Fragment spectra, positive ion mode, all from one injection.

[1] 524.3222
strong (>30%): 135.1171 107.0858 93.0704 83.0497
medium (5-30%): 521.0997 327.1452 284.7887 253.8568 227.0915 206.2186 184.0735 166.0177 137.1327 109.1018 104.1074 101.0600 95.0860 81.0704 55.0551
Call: Tentative composition C28H46NO8+. Confidence 0.62. RT 8.0 min.
Peaks:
55.0551 C4H7+
81.0704 C6H9+
83.0497 C5H7O+
93.0704 C7H9+
95.0860 C7H11+
101.0600 C5H9O2+
104.1074 C5H14NO+
107.0858 C8H11+
109.1018 C8H13+
135.1171 C10H15+
137.1327 C10H17+
184.0735 C9H12O4+•
227.0915 C11H15O5+
327.1452 C16H23O7+

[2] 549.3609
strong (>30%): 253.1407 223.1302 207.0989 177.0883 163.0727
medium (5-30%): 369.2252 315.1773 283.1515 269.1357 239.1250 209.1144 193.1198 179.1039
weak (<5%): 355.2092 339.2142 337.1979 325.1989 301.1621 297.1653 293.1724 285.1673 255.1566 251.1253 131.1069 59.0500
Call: Candidate ion formulas, none certain: C26H54NaO10+ 0.29. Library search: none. RT 8.1 min.

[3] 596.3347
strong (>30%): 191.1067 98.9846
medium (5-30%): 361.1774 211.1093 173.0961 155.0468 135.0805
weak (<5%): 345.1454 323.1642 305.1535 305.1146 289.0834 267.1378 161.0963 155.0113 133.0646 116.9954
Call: C31H51NO8P+; most likely C31H47O8P as [M+NH4]+. No structure assigned. Confidence 0.75. RT 8.1 min.
Peaks:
98.9846 H4O4P+
135.0805 C9H11O+
155.0468 C4H12O4P+
173.0961 C12H13O+
191.1067 C12H15O2+
211.1093 C8H20O4P+
361.1774 C17H30O6P+

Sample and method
Species: Euthamia graminifolia
Acquired on: Orbitrap Fusion
Sample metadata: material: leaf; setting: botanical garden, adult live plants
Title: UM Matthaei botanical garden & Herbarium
Tags: Plant peptides
MassIVE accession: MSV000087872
